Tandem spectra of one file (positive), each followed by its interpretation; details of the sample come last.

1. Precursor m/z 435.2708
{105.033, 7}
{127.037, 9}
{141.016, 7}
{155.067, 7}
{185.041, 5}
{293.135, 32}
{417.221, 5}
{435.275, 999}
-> Formula candidates: C23H40NaO6+ 0.22. Retention time: 14.7 min.

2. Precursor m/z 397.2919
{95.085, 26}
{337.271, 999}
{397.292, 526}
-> Precursor loses C2H4O2 to 337.271. Formula candidates: C21H42NaO5+ 0.22. Retention time: 21.2 min.

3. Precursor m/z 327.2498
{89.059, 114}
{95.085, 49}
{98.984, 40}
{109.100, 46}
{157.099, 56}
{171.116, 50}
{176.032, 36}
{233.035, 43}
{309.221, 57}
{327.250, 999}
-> Small ions: 95.085 C7H11+, 89.059 C4H9O2+. Possible markers: 89.059 (polyethylene glycol unit). Retention time: 20.6 min.

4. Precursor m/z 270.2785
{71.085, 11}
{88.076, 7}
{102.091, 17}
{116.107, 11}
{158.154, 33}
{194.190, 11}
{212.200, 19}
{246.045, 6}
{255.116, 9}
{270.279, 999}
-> Tentatively N-octylnonanamide, CCCCCCCCNC(=O)CCCCCCCC (C17H35NO, [M+H]+). Retention time: 20.8 min.
Structure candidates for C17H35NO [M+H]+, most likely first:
  N-octylnonanamide, CCCCCCCCNC(=O)CCCCCCCC, p=0.53
  7-methyl-N-octyloctanamide, CCCCCCCCNC(=O)CCCCCC(C)C, p=0.15
  none of these, p=0.32
Annotated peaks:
  71.085 C5H11+
  88.076 C4H10NO+
  102.091 C5H12NO+
  116.107 C6H14NO+
  158.154 C9H20NO+
  212.200 C13H26NO+ loss of C4H10
  270.279 C17H36NO+ precursor

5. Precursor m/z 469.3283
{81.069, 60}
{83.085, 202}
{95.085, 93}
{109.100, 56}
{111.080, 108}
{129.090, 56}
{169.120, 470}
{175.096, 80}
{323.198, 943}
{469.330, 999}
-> Tentative composition C28H46NaO4+. Another ion of the same compound would help confirm this. Retention time: 21.3 min.
Annotated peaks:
  81.069 C6H9+
  83.085 C6H11+
  95.085 C7H11+
  109.100 C8H13+
  111.080 C7H11O+
  169.120 C8H18NaO2+
  175.096 C8H15O4+
  323.198 C20H28NaO2+
  469.330 C28H46NaO4+ precursor

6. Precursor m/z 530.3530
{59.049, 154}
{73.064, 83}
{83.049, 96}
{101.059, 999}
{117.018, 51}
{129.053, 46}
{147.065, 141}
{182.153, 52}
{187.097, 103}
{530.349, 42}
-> C24H52NO11+; most likely C24H48O11 as [M+NH4]+. No structure assigned. Retention time: 11.2 min.
Annotated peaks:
  59.049 C3H7O+
  73.064 C4H9O+
  83.049 C5H7O+
  101.059 C5H9O2+
  117.018 C4H5O4+
  129.053 C6H9O3+
  147.065 C6H11O4+
  182.153 C11H20NO+
  530.349 C24H52NO11+ precursor

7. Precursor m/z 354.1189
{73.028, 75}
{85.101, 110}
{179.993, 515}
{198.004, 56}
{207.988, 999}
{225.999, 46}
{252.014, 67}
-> Small ions: 85.101 C6H13+, 73.028 C3H5O2+. Formula candidates: C17H24NO3S2+ 0.35. Retention time: 19.9 min.

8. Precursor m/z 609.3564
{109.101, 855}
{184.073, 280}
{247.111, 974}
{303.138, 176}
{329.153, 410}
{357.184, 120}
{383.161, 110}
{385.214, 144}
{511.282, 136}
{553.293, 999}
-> Precursor loses C4H8 to 553.293. Small ions: 109.101 C8H13+. Retention time: 18.9 min.

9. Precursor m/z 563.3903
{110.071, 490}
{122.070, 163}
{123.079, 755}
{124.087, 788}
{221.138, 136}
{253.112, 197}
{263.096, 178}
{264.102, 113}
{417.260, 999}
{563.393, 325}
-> Small ions: 124.087 C6H10N3+, 110.071 C5H8N3+. Possible markers: 110.071 (histidine immonium). Retention time: 21.5 min.

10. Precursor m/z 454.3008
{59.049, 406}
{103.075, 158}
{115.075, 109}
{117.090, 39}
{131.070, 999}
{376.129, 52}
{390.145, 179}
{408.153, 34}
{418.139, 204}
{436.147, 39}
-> Tentative composition C21H44NO9+. Retention time: 12.0 min.
Annotated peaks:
  59.049 C3H7O+
  103.075 C5H11O2+
  115.075 C6H11O2+
  131.070 C6H11O3+

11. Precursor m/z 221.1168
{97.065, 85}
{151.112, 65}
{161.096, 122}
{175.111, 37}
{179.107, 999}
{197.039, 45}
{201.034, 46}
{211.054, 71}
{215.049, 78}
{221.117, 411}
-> C13H17O3+; most likely C13H16O3 as [M+H]+. No structure assigned. Retention time: 12.5 min.
Structure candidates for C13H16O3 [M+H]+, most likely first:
  CC(=O)C=CC12OC1(C)C=CC(=O)C2(C)C, p=0.20
  none of these, p=0.80
Annotated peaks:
  97.065 C6H9O+
  151.112 C10H15O+ loss of C3H2O2
  161.096 C11H13O+ loss of C2H4O2
  179.107 C11H15O2+ loss of C2H2O
  221.117 C13H17O3+ precursor

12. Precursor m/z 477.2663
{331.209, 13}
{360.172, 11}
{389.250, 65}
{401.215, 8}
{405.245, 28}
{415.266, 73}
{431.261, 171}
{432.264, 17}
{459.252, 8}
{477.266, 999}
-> Precursor loses CH2O2 to 431.261. Retention time: 9.9 min.

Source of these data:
Source given for the study: environmental samples
Acquired on: Q Exactive
Preparation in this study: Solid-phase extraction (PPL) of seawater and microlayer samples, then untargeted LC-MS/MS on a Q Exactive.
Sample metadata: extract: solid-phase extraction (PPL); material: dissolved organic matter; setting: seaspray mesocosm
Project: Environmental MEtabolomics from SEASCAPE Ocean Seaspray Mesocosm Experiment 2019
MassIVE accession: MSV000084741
